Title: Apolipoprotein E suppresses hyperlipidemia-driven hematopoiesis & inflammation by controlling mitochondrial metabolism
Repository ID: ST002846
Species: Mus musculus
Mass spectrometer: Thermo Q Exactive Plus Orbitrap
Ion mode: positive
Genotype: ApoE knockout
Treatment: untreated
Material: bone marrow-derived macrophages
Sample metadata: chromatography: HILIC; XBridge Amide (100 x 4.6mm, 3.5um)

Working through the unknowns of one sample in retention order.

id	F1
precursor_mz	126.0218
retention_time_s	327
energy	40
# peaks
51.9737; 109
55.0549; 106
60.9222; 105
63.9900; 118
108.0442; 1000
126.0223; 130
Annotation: Best ion formula, uncertain: C2H8NO3S+. The spectrum may be mixed.

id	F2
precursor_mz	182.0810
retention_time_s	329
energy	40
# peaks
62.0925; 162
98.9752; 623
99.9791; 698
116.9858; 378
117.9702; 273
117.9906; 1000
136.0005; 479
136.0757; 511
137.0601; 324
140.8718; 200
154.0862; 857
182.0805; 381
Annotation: Best ion formula, uncertain: C9H12NO3+. A better scan would help confirm this. Some main peaks are unassigned, so the spectrum may be mixed. The spectrum may be mixed.

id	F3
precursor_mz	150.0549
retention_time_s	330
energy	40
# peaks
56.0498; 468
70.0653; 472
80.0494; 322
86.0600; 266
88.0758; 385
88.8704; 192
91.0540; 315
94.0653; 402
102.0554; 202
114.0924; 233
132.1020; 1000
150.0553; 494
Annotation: Ion formula C8H8NO2+; adduct and structure open. The spectrum may be mixed.

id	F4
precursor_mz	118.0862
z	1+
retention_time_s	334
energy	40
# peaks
55.0546; 80 <C4H7+ (CH5NO2 lost)>
72.0808; 1000 <C4H10N+ (CH2O2 lost)>
118.0861; 32 <C5H12NO2+ precursor>
Annotation: Ion formula C5H12NO2+; adduct and structure open. Class: Carboxylic acids and derivatives.

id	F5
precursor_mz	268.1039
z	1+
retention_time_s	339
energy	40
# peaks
59.0493; 76 <C3H7O+>
63.9327; 39
124.0645; 44
136.0618; 1000 <C5H6N5+>
149.0533; 40
Annotation: Likely formula C10H13N5O4 ([M+H]+, ion C10H14N5O4+).
Ranked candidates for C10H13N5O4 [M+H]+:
Adenosine, Nc1ncnc2c1ncn2C1OC(CO)C(O)C1O: 30%
2-(hydroxymethyl)-5-(2-imino-1H-purin-9-yl)oxolane-3,4-diol, N=c1nc2c(c[nH]1)ncn2C1OC(CO)C(O)C1O: 6%
something else: 64%

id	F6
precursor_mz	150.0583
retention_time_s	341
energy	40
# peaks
56.0496; 336 <C3H6N+ (C2H6O2S lost)>
70.0651; 391 <C4H8N+ (CH4O2S lost)>
80.0493; 201 <C5H6N+ (H6O2S lost)>
86.0598; 412 <C4H8NO+ (CH4OS lost)>
88.0758; 508 <C4H10NO+ (CH2OS lost)>
91.0543; 378
104.0532; 426 <C4H10NS+ (CH2O2 lost)>
132.1022; 1000
150.0556; 302
Annotation: Ion formula C5H12NO2S+; adduct and structure open. Class: Carboxylic acids and derivatives. The spectrum may be mixed.

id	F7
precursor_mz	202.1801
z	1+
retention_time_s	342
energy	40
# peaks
57.0702; 25
62.0603; 315 <C2H8NO+>
85.0647; 71 <C5H9O+>
102.0914; 1000 <C5H12NO+>
123.1167; 71 <C9H15+ (C2H9NO2 lost)>
146.1176; 22
202.1803; 681 <C11H24NO2+ precursor>
Annotation: Tentatively 4-Hydroxy-1-(2-hydroxyethyl)-2,2,6,6-tetramethylpiperidine, CC1(C)CC(O)CC(C)(C)N1CCO (C11H23NO2, [M+H]+). Class: Piperidines.
Ranked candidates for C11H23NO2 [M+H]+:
4-Hydroxy-1-(2-hydroxyethyl)-2,2,6,6-tetramethylpiperidine, CC1(C)CC(O)CC(C)(C)N1CCO: 61%
1-(2-hydroxyethyl)-2,2,5,6-tetramethylpiperidin-4-ol, CC1C(O)CC(C)(C)N(CCO)C1C: 4%
1-(2-hydroxyethyl)-2,2,5,5-tetramethylpiperidin-4-ol, CC1(C)CN(CCO)C(C)(C)CC1O: 4%
something else: 31%

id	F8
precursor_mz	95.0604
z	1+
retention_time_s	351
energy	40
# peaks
54.0342; 1000 <C3H4N+ (C2H3N lost)>
54.6231; 26
78.9665; 25
82.2514; 26
93.3662; 24
95.0605; 191 <C5H7N2+ precursor>
Annotation: Ion formula C5H7N2+; adduct and structure open. A better scan would help confirm this.

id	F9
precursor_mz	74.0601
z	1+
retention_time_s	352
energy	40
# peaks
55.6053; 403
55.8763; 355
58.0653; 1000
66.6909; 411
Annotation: Ion formula C3H8NO+; adduct and structure open. A better scan would help confirm this.

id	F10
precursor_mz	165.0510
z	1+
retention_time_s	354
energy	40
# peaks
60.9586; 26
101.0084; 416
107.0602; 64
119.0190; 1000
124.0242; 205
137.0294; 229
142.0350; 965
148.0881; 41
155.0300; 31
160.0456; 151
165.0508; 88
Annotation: Probably not a sample metabolite as such: magnesium adduct ion, MgC6H9N2O2+.

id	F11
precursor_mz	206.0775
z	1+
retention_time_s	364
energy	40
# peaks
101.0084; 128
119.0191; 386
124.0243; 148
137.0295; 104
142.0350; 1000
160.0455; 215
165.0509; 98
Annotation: Probably not a sample metabolite as such: magnesium adduct ion, MgC8H12N3O2+.

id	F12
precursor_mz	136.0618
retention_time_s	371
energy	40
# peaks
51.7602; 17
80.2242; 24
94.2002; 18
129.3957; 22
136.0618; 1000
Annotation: Best ion formula, uncertain: C5H6N5+. A better scan would help confirm this.

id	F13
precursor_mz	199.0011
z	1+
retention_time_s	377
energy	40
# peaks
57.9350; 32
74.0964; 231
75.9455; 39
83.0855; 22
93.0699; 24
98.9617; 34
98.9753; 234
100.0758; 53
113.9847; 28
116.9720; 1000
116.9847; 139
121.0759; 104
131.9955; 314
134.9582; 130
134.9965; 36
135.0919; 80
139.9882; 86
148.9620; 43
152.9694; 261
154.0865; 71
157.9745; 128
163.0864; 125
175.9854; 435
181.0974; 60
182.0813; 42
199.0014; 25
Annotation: Reads as inorganic or metal-containing ion.

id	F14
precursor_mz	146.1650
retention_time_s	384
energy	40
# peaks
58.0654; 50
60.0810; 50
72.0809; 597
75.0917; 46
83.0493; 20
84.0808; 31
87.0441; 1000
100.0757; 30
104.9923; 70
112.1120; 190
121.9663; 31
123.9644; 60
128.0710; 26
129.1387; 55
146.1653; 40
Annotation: [M+H]+ of C7H19N3, probably spermidine, NCCCCNCCCN. Some main peaks are unassigned, so the spectrum may be mixed. The spectrum may be mixed.

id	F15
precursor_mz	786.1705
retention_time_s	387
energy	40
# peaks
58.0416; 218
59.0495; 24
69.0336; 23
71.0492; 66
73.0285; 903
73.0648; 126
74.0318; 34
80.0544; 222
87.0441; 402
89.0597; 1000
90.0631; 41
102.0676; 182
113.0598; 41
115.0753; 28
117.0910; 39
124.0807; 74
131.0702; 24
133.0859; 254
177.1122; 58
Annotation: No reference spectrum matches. No confident formula. By mass alone: 133.0859 C6H13O3+, 89.0597 C4H9O2+, 87.0441 C4H7O2+, 73.0648 C4H9O+, 73.0285 C3H5O2+, 71.0492 C4H7O+. Often a marker: 133.0859 (polyethylene glycol unit), 89.0597 (polyethylene glycol unit); isomers are possible. The spectrum may be mixed.

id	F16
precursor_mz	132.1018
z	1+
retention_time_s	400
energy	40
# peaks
69.0700; 70 <C5H9+ (CH5NO2 lost)>
86.0965; 1000 <C5H12N+ (CH2O2 lost)>
132.1022; 20 <C6H14NO2+ precursor>
Annotation: [M+H]+ of C6H13NO2; a weak lead is Isoleucine, CCC(C)C(N)C(=O)O or something close to it. Class: Carboxylic acids and derivatives.
Ranked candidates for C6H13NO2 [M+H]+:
Isoleucine, CCC(C)C(N)C(=O)O: 32%
Leucine, CC(C)CC(N)C(=O)O: 9%
Norleucine, CCCCC(N)C(=O)O: 3%
something else: 56%
